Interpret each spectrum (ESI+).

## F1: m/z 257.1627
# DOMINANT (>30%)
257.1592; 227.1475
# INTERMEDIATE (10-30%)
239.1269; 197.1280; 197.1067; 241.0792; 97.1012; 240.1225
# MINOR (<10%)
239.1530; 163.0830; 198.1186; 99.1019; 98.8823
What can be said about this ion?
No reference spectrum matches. No formula scored well. Neutral losses: H2O to 239.1530. Fragments with one fitting formula: 97.1012 C7H13+. Retention 4.3 min.

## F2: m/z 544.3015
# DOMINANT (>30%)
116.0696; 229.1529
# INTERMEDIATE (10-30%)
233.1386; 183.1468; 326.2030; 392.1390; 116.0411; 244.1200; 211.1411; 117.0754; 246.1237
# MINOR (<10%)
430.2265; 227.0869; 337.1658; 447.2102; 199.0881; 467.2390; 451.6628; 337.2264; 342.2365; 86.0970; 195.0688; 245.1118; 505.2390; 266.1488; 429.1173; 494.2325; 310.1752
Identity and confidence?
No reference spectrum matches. No formula scored well. Fragments with one fitting formula: 116.0696 C5H10NO2+, 86.0970 C5H12N+. Retention 4.1 min.

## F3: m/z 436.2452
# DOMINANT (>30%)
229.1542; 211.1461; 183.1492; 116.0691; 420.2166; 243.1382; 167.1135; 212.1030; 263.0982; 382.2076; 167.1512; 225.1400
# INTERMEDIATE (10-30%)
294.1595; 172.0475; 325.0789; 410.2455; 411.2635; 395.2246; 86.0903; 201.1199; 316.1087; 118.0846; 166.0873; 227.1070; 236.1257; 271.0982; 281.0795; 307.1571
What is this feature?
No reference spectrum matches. No formula scored well. Fragments with one fitting formula: 118.0846 C5H12NO2+, 116.0691 C5H10NO2+. Retention 3.5 min.

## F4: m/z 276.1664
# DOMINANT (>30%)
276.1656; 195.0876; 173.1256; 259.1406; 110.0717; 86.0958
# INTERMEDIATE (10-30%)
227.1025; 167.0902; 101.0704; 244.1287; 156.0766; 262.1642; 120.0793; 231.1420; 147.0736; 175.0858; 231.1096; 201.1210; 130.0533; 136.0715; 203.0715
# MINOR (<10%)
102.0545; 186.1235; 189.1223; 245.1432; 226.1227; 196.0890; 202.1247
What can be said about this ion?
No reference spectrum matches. Formula candidates: C10H22N5O4+ (92% of fragment height). Top candidate: [M+H]+ of C10H21N5O4. Under C10H22N5O4+: peaks explained: 259.1406 C10H19N4O4+, 231.1096 C8H15N4O4+, 195.0876 C8H11N4O2+, 189.1223 C8H17N2O3+, 186.1235 C8H16N3O2+, 156.0766 C6H10N3O2+, 136.0715 C3H10N3O3+, 120.0793 C8H10N+, 110.0717 C5H8N3+, 102.0545 C4H8NO2+, 101.0704 C4H9N2O+, 86.0958 C5H12N+. Neutral losses: NH3 to 259.1406, C2H7N to 231.1096. Retention 0.8 min.

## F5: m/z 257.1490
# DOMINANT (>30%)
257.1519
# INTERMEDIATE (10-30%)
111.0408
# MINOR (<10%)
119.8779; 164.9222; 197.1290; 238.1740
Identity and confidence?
Tentative composition C15H22NaO2+. Retention 6.5 min.

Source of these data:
Organism or sample type: Staphylococcus haemolyticus
Mass spectrometer: maXis
Sample metadata: medium: Tryptic Soy Broth; setting: healthy human skin isolate; extract: methanol; material: bacterial culture supernatant extract
Title: Staphylococcus healthy skin isolates
MassIVE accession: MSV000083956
